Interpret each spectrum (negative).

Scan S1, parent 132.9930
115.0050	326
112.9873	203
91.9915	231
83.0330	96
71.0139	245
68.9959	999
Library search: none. No confident formula. Small ions: 71.0139 C3H3O2-. The spectrum may be mixed. Eluted at 26.6 min. Collision energy 53.

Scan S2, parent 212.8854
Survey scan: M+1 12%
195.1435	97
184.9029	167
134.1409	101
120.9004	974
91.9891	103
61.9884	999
Reads as inorganic or metal-containing ion. This scan alone may not settle the call. (p = 0.77). Eluted at 26.6 min. Collision energy 53.

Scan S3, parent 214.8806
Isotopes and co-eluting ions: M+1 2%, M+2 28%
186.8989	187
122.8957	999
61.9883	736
Reads as inorganic or metal-containing ion. (p = 0.80). Eluted at 26.7 min. Collision energy 53.

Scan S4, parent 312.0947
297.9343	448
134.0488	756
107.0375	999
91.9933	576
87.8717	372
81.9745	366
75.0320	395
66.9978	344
Tentatively Adenosine, Nc1ncnc2c1ncn2C1OC(CO)C(O)C1O or a related isomer (C10H13N5O4, [M+HCOO]-). (p = 0.66). Eluted at 26.7 min. Collision energy 53.
Ranked candidates for C10H13N5O4 [M+HCOO]-: Adenosine, Nc1ncnc2c1ncn2C1OC(CO)C(O)C1O 49% | something else 51%

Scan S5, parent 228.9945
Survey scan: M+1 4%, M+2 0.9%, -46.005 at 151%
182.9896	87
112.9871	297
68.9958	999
Ion formula probably C4H3F6O4-. (p = 0.84). Eluted at 26.7 min. Collision energy 53.

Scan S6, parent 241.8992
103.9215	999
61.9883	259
Reads as inorganic or metal-containing ion. (p = 0.80). Eluted at 26.7 min. Collision energy 53.

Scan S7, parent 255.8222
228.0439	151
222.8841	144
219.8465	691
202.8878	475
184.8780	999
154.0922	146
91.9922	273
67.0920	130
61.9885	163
Reads as inorganic or metal-containing ion. (p = 0.80). Eluted at 26.8 min. Collision energy 53.

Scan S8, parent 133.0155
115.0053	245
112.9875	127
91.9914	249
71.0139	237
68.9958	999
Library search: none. No confident formula. Small ions: 71.0139 C3H3O2-. The spectrum may be mixed. Eluted at 26.8 min. Collision energy 53.

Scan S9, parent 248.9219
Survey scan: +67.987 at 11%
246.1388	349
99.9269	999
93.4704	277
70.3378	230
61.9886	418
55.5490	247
Reads as inorganic or metal-containing ion. This scan alone may not settle the call. (p = 0.78). Eluted at 26.8 min. Collision energy 53.

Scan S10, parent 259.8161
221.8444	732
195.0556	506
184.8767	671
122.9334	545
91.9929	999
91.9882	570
Reads as inorganic or metal-containing ion. This scan alone may not settle the call. (p = 0.78). Eluted at 26.8 min. Collision energy 53.

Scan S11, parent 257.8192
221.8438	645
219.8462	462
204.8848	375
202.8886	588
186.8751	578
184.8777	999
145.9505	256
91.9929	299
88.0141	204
Reads as inorganic or metal-containing ion. (p = 0.80). Eluted at 26.9 min. Collision energy 53.

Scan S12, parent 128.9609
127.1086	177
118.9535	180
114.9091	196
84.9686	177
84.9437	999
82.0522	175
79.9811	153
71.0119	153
Reads as inorganic or metal-containing ion. (p = 0.65) The spectrum may be mixed. Eluted at 26.9 min. Collision energy 53.

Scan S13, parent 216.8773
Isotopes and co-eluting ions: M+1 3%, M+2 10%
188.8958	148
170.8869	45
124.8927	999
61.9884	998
Reads as inorganic or metal-containing ion. (p = 0.80). Eluted at 26.9 min. Collision energy 53.

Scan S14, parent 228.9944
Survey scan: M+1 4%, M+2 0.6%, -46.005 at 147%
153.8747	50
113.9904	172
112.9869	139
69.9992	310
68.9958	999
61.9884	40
Composition C4H3F6O4-; not identified further. Likely class: Organooxygen compounds. This scan alone may not settle the call. (p = 0.97). Eluted at 27.0 min. Collision energy 53.

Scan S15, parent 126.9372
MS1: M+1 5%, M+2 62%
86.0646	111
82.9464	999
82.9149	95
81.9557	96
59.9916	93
Reads as inorganic or metal-containing ion. (p = 0.65). Eluted at 27.0 min. Collision energy 53.

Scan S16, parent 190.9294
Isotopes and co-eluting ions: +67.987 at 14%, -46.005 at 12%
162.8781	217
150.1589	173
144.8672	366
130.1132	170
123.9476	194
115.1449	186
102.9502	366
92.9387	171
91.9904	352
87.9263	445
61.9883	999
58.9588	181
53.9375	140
Reads as inorganic or metal-containing ion. (p = 0.80). Eluted at 27.0 min. Collision energy 53.

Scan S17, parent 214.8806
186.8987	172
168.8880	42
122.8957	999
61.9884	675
Reads as inorganic or metal-containing ion. (p = 0.80). Eluted at 27.1 min. Collision energy 53.

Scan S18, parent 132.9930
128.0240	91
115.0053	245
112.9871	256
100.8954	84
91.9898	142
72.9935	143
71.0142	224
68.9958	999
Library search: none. No confident formula. Small ions: 71.0142 C3H3O2-. The spectrum may be mixed. Eluted at 27.1 min. Collision energy 53.

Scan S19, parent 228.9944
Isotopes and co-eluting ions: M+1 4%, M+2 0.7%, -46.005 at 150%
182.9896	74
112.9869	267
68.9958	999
Ion formula probably C4H3F6O4-. (p = 0.84). Eluted at 27.1 min. Collision energy 53.

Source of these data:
Sample origin: Mus musculus
MS platform: Thermo Q Exactive Orbitrap
Material: duodenum intestinal content
Treatment: vehicle (saline)
Time: 4 h after injection
Run details: sample source: Intestinal content; chromatography: HILIC; Merck SeQuant ZIC-HILIC (150 x 2.1 mm, 5 µm); treatment group: Vehicle
Project: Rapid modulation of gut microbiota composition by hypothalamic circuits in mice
